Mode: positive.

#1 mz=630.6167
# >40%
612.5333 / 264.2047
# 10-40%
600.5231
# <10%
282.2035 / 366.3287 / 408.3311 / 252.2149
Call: Best ion formula, uncertain: C42H80NO2+. This scan alone may not settle the call. Much of the strong signal is not assigned to this ion. Observed at 1462 s.

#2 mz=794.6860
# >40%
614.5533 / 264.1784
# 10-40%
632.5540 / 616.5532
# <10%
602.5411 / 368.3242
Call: The ion is C48H92NO7+. This scan alone may not settle the call. Observed at 1464 s.

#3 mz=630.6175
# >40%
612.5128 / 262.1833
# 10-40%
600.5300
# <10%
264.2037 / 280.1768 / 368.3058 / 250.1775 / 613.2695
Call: The ion is C42H80NO2+. This scan alone may not settle the call. Much of the strong signal is not assigned to this ion. Observed at 1475 s.

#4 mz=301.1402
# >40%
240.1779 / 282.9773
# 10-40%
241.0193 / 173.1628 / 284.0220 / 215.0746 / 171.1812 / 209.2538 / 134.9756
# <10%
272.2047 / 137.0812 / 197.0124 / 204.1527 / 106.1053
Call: The ion is C16H22NaO4+. This ion alone may not settle the call. Much of the strong signal is not assigned to this ion. Observed at 1477 s.

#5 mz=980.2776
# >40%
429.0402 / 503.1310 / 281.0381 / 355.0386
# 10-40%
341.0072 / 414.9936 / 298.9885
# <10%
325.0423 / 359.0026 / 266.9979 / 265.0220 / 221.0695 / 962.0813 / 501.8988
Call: Likely siloxane background ion. This scan alone may not settle the call. Estimated probability 0.93. Observed at 1480 s.

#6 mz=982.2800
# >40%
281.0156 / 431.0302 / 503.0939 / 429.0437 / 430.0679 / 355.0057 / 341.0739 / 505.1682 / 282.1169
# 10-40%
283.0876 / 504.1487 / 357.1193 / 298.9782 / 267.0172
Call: Best ion formula, uncertain: C43H52NO25+. This scan alone may not settle the call. Estimated probability 0.75. Observed at 1480 s.

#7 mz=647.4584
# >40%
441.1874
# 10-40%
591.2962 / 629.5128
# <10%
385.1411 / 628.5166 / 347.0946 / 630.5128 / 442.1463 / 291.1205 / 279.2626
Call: The ion is C42H64O3P+. This scan alone may not settle the call. Much of the strong signal is not assigned to this ion. Observed at 1481 s.

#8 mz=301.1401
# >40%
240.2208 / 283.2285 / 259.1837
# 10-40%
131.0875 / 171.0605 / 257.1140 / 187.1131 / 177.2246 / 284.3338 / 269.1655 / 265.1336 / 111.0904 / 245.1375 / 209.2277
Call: The ion is C16H22NaO4+. This ion alone may not settle the call. Observed at 1491 s.

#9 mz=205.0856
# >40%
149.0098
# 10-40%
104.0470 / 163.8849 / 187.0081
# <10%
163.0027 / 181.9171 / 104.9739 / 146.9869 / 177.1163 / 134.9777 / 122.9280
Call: The ion is C12H13O3+. This scan alone may not settle the call. Much of the strong signal is not assigned to this ion. Observed at 1494 s.

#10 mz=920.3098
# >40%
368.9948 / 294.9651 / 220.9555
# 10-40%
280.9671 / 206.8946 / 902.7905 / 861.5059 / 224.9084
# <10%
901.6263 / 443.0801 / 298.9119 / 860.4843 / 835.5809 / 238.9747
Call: Likely siloxane background ion. This scan alone may not settle the call. Estimated probability 0.93. Observed at 1497 s.

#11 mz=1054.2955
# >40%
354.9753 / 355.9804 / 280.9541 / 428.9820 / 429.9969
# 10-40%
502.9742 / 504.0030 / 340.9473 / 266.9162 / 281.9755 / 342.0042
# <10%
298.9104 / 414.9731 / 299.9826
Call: Likely siloxane background ion. This scan alone may not settle the call. Estimated probability 0.93. Observed at 1499 s.

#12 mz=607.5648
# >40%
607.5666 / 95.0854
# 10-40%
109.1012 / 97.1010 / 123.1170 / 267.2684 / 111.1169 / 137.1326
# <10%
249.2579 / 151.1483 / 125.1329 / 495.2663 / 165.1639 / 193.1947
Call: The ion is C39H75O4+. Likely class: Glycerolipids. Estimated probability 1.00. Observed at 1501 s.

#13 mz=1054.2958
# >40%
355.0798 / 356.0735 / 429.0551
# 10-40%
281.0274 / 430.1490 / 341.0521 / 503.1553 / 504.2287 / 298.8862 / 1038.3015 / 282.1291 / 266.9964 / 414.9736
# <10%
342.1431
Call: Likely siloxane background ion. This scan alone may not settle the call. Estimated probability 0.93. Observed at 1508 s.

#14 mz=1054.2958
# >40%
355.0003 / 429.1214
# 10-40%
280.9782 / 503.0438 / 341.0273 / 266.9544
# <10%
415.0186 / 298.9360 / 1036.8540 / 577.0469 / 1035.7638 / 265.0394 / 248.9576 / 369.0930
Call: Likely siloxane background ion. This scan alone may not settle the call. Estimated probability 0.93. Observed at 1508 s.

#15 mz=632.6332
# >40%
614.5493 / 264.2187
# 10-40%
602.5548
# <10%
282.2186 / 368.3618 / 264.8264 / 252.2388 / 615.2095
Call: The ion is C42H82NO2+. This scan alone may not settle the call. Much of the strong signal is not assigned to this ion. Observed at 1513 s.

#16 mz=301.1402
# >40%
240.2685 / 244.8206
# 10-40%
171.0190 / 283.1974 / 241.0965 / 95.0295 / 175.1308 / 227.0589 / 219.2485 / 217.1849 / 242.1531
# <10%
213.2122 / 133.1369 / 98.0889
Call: The ion is C16H22NaO4+. This ion alone may not settle the call. Observed at 1516 s.

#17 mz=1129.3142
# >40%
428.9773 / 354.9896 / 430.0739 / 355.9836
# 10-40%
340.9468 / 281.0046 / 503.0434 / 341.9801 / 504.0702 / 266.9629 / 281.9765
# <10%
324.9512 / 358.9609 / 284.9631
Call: Likely siloxane background ion. This scan alone may not settle the call. Estimated probability 0.93. Observed at 1522 s.

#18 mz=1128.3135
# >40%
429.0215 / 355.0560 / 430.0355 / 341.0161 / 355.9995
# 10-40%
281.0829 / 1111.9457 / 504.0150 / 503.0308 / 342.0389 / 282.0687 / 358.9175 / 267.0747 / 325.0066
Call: Likely siloxane background ion. This scan alone may not settle the call. Estimated probability 0.93. Observed at 1531 s.

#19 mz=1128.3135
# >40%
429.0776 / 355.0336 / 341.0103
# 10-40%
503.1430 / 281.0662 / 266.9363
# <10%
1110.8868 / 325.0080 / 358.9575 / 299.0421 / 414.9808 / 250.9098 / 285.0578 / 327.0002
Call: Likely siloxane background ion. This scan alone may not settle the call. Estimated probability 0.93. Observed at 1531 s.

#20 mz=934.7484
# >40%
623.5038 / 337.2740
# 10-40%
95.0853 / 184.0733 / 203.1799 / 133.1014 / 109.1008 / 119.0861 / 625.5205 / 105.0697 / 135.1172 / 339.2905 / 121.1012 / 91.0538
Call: Low-mass fragments fit 133.1014 C10H13+, 109.1008 C8H13+, 95.0853 C7H11+. Observed at 1537 s.

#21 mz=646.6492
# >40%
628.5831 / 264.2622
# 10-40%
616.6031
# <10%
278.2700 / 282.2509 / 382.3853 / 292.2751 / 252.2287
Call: Likely inorganic or metal-containing ion. Estimated probability 0.80. Observed at 1540 s.

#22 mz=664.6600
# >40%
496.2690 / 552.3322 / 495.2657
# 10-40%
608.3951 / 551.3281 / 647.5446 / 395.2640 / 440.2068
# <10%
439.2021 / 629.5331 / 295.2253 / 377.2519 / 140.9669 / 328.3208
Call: Best ion formula, uncertain: C43H86NO3+. Much of the strong signal is not assigned to this ion. Observed at 1541 s.

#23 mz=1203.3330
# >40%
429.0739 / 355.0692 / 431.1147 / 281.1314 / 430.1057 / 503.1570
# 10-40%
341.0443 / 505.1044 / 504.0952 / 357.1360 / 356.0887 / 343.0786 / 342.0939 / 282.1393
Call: Likely siloxane background ion. This scan alone may not settle the call. Estimated probability 0.93. Observed at 1543 s.

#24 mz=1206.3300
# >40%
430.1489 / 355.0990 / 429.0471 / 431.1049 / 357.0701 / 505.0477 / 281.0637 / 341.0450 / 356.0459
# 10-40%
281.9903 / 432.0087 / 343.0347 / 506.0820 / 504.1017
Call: Likely siloxane background ion. This scan alone may not settle the call. Estimated probability 0.93. Observed at 1544 s.

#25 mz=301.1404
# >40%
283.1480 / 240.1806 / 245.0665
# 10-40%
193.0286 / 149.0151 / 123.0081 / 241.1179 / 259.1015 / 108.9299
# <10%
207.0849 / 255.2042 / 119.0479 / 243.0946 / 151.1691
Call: Best ion formula, uncertain: C16H22NaO4+. This scan alone may not settle the call. Observed at 1548 s.

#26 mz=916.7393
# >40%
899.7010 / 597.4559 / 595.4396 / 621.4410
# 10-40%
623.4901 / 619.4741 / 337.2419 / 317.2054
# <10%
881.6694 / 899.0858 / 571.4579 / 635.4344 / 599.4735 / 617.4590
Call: Best ion formula, uncertain: C59H98NO6+. Observed at 1549 s.

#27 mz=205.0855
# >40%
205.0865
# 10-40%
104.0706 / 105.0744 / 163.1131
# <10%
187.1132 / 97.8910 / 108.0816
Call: The ion is C12H13O3+. This scan alone may not settle the call. Observed at 1549 s.

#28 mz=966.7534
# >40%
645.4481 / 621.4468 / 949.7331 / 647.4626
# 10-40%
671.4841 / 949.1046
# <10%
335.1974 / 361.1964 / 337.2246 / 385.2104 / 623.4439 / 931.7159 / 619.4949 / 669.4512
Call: Best ion formula, uncertain: C63H100NO6+. This scan alone may not settle the call. Observed at 1551 s.

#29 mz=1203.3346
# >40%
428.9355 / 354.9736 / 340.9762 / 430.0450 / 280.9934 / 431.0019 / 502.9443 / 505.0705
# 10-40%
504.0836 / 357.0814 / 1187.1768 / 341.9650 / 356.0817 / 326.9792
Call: Likely siloxane background ion. This scan alone may not settle the call. Estimated probability 0.93. Observed at 1553 s.

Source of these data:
Source: Homo sapiens
Instrument: LTQ Velos ETD
Clinical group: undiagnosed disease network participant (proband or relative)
Method: LC-MS/MS lipidomics, positive mode
Material: blood plasma
Title: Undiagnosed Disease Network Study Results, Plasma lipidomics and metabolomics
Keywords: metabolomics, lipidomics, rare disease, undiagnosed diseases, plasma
